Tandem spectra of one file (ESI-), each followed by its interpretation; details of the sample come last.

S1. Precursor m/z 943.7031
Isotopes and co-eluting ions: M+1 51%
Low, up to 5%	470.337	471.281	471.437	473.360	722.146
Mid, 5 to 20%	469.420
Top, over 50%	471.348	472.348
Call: Tentative composition C60H95O8-. It comes off at 104 s. Collision energy 20.
Peak assignments: 471.348 = C30H47O4-

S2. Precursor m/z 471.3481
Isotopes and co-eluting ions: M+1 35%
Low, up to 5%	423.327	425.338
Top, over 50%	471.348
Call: Tentative composition C30H47O4-. A better scan would help confirm this. It comes off at 105 s. Collision energy 20.
Peak assignments: 423.327 = C29H43O2- (CH4O2 lost); 471.348 = C30H47O4- precursor

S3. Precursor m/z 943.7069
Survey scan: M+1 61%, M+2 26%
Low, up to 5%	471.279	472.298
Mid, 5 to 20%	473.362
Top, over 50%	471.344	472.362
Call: Composition C60H95O8-; not identified further. Another ion of the same compound would help confirm this. It comes off at 106 s. Collision energy 20.

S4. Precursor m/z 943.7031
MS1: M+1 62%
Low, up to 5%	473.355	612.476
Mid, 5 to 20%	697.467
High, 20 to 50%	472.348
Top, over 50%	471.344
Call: Tentative composition C60H95O8-. It comes off at 107 s. Collision energy 20.
Peak assignments: 471.344 = C30H47O4-; 697.467 = C42H65O8-

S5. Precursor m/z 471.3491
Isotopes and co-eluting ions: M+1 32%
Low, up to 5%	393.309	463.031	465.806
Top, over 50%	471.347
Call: Tentative composition C30H47O4-. It comes off at 107 s. Collision energy 20.

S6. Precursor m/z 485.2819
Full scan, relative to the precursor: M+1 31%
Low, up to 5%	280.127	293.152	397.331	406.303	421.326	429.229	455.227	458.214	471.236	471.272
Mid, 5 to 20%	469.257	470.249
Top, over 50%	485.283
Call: [M-H]- of C29H43O4P; best candidate, uncertain: CC(C)(C)c1cc2c(c(C(C)(C)C)c1)OP(=O)(O)Oc1c(cc(C(C)(C)C)cc1C(C)(C)C)C2. A better scan would help confirm this. It comes off at 108 s. Collision energy 20.
Structure candidates for C29H43O4P [M-H]-, most likely first: CC(C)(C)c1cc2c(c(C(C)(C)C)c1)OP(=O)(O)Oc1c(cc(C(C)(C)C)cc1C(C)(C)C)C2, p=58%; something else, p=42%
Peak assignments: 469.257 = C28H38O4P- (CH4 lost); 471.272 = C28H40O4P- (CH2 lost); 485.283 = C29H42O4P- precursor

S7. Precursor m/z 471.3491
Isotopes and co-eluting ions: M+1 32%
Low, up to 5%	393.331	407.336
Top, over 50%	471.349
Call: Tentative composition C30H47O4-. A better scan would help confirm this. It comes off at 108 s. Collision energy 20.

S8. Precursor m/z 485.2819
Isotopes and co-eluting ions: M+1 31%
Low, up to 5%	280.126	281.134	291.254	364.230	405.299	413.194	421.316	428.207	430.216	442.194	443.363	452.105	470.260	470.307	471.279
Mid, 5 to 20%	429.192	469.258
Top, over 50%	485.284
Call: [M-H]- of C29H43O4P; best candidate, uncertain: CC(C)(C)c1cc2c(c(C(C)(C)C)c1)OP(=O)(O)Oc1c(cc(C(C)(C)C)cc1C(C)(C)C)C2. A better scan would help confirm this. It comes off at 108 s. Collision energy 20.
Structure candidates for C29H43O4P [M-H]-, most likely first: CC(C)(C)c1cc2c(c(C(C)(C)C)c1)OP(=O)(O)Oc1c(cc(C(C)(C)C)cc1C(C)(C)C)C2, p=58%; something else, p=42%
Peak assignments: 281.134 = C15H22O3P-; 413.194 = C24H30O4P- (C5H12 lost); 469.258 = C28H38O4P- (CH4 lost); 485.284 = C29H42O4P- precursor

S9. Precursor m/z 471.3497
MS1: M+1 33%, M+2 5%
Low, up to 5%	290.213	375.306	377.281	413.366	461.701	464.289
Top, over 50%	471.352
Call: Tentative composition C30H47O4-. A better scan would help confirm this. It comes off at 108 s. Collision energy 20.

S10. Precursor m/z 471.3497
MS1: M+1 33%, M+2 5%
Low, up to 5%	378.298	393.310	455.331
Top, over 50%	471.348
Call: Composition C30H47O4-; not identified further. A better scan would help confirm this. It comes off at 108 s. Collision energy 20.

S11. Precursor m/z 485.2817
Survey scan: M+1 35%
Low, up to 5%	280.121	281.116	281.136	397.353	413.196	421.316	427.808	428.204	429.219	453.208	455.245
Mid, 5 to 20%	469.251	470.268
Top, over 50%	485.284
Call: [M-H]- of C29H43O4P; best candidate, uncertain: CC(C)(C)c1cc2c(c(C(C)(C)C)c1)OP(=O)(O)Oc1c(cc(C(C)(C)C)cc1C(C)(C)C)C2. A better scan would help confirm this. It comes off at 109 s. Collision energy 20.
Structure candidates for C29H43O4P [M-H]-, most likely first: CC(C)(C)c1cc2c(c(C(C)(C)C)c1)OP(=O)(O)Oc1c(cc(C(C)(C)C)cc1C(C)(C)C)C2, p=58%; something else, p=42%
Peak assignments: 429.219 = C25H34O4P- (C4H8 lost); 469.251 = C28H38O4P- (CH4 lost); 485.284 = C29H42O4P- precursor

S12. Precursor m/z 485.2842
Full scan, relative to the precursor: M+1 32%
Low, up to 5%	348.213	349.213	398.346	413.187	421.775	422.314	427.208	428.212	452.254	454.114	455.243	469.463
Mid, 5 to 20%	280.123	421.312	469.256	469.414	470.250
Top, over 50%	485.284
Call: [M-H]- of C29H43O4P; best candidate, uncertain: CC(C)(C)c1cc2c(c(C(C)(C)C)c1)OP(=O)(O)Oc1c(cc(C(C)(C)C)cc1C(C)(C)C)C2. A better scan would help confirm this. It comes off at 109 s. Collision energy 20.
Structure candidates for C29H43O4P [M-H]-, most likely first: CC(C)(C)c1cc2c(c(C(C)(C)C)c1)OP(=O)(O)Oc1c(cc(C(C)(C)C)cc1C(C)(C)C)C2, p=58%; something else, p=42%
Peak assignments: 413.187 = C24H30O4P- (C5H12 lost); 427.208 = C25H32O4P- (C4H10 lost); 469.256 = C28H38O4P- (CH4 lost); 485.284 = C29H42O4P- precursor

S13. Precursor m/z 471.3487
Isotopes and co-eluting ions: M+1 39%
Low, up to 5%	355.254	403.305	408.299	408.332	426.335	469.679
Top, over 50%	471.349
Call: Tentative composition C30H47O4-. A better scan would help confirm this. It comes off at 109 s. Collision energy 20.

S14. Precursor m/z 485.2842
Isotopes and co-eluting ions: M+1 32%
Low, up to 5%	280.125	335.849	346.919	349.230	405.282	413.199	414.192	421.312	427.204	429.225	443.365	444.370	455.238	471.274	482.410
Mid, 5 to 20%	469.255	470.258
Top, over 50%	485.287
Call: [M-H]- of C29H43O4P; best candidate, uncertain: CC(C)(C)c1cc2c(c(C(C)(C)C)c1)OP(=O)(O)Oc1c(cc(C(C)(C)C)cc1C(C)(C)C)C2. A better scan would help confirm this. It comes off at 109 s. Collision energy 20.
Structure candidates for C29H43O4P [M-H]-, most likely first: CC(C)(C)c1cc2c(c(C(C)(C)C)c1)OP(=O)(O)Oc1c(cc(C(C)(C)C)cc1C(C)(C)C)C2, p=58%; something else, p=42%
Peak assignments: 427.204 = C25H32O4P- (C4H10 lost); 429.225 = C25H34O4P- (C4H8 lost); 455.238 = C27H36O4P- (C2H6 lost); 469.255 = C28H38O4P- (CH4 lost); 485.287 = C29H42O4P- precursor

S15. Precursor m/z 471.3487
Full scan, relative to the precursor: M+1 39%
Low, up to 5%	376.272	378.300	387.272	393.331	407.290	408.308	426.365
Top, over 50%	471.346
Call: Tentative composition C30H47O4-. A better scan would help confirm this. It comes off at 109 s. Collision energy 20.

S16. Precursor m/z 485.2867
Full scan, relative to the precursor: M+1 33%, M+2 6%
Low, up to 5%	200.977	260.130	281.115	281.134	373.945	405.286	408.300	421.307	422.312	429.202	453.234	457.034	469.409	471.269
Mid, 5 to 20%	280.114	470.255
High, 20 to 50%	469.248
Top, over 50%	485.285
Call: Tentative composition C29H42O4P-. A better scan would help confirm this. It comes off at 110 s. Collision energy 20.

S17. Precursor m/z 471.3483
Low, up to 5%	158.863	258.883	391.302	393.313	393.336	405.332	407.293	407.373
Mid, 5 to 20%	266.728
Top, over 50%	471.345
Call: Composition C30H47O4-; not identified further. A better scan would help confirm this. It comes off at 110 s. Collision energy 20.

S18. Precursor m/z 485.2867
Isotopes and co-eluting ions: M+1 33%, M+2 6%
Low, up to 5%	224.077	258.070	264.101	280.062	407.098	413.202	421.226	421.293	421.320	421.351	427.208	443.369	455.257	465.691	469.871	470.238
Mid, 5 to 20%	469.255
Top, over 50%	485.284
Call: [M-H]- of C29H43O4P; best candidate, uncertain: CC(C)(C)c1cc2c(c(C(C)(C)C)c1)OP(=O)(O)Oc1c(cc(C(C)(C)C)cc1C(C)(C)C)C2. A better scan would help confirm this. It comes off at 110 s. Collision energy 20.
Structure candidates for C29H43O4P [M-H]-, most likely first: CC(C)(C)c1cc2c(c(C(C)(C)C)c1)OP(=O)(O)Oc1c(cc(C(C)(C)C)cc1C(C)(C)C)C2, p=58%; something else, p=42%
Peak assignments: 427.208 = C25H32O4P- (C4H10 lost); 469.255 = C28H38O4P- (CH4 lost); 485.284 = C29H42O4P- precursor

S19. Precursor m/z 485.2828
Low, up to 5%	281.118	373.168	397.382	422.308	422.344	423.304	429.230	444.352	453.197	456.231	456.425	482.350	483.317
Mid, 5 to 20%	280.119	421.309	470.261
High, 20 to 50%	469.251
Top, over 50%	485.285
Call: [M-H]- of C29H43O4P; best candidate, uncertain: CC(C)(C)c1cc2c(c(C(C)(C)C)c1)OP(=O)(O)Oc1c(cc(C(C)(C)C)cc1C(C)(C)C)C2. A better scan would help confirm this. It comes off at 111 s. Collision energy 20.
Structure candidates for C29H43O4P [M-H]-, most likely first: CC(C)(C)c1cc2c(c(C(C)(C)C)c1)OP(=O)(O)Oc1c(cc(C(C)(C)C)cc1C(C)(C)C)C2, p=58%; something else, p=42%
Peak assignments: 469.251 = C28H38O4P- (CH4 lost); 485.285 = C29H42O4P- precursor

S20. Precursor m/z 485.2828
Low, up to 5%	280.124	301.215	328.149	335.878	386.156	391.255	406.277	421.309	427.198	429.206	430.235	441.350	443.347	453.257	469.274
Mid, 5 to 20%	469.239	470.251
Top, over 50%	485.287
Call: Tentative composition C29H42O4P-. A better scan would help confirm this. It comes off at 111 s. Collision energy 20.

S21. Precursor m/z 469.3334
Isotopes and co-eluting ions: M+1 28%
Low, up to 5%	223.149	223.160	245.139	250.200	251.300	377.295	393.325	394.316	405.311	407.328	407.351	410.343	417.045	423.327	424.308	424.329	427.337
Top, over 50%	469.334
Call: Composition C30H45O4-; not identified further. A better scan would help confirm this. It comes off at 117 s. Collision energy 20.

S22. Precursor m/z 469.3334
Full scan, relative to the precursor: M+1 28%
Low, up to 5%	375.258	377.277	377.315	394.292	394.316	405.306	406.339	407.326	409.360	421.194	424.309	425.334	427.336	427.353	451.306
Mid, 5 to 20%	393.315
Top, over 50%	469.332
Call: Composition C30H45O4-; not identified further. A better scan would help confirm this. It comes off at 118 s. Collision energy 20.

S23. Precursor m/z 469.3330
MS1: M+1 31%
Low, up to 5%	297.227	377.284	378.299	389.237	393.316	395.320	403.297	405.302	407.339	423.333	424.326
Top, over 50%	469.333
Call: Composition C30H45O4-; not identified further. A better scan would help confirm this. It comes off at 118 s. Collision energy 20.

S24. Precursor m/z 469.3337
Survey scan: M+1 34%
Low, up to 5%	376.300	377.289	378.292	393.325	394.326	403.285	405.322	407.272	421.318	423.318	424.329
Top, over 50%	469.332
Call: Composition C30H45O4-; not identified further. A better scan would help confirm this. It comes off at 118 s. Collision energy 20.

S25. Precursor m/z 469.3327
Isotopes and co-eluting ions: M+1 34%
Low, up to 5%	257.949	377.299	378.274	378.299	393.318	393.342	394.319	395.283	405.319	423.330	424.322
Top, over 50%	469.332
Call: Composition C30H45O4-; not identified further. It comes off at 119 s. Collision energy 20.

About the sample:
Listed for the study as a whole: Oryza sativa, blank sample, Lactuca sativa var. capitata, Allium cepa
Mass spectrometer: Waters Xevo G2 Q-Tof
This injection: organism: Malus domestica; tissue: pericarp
Data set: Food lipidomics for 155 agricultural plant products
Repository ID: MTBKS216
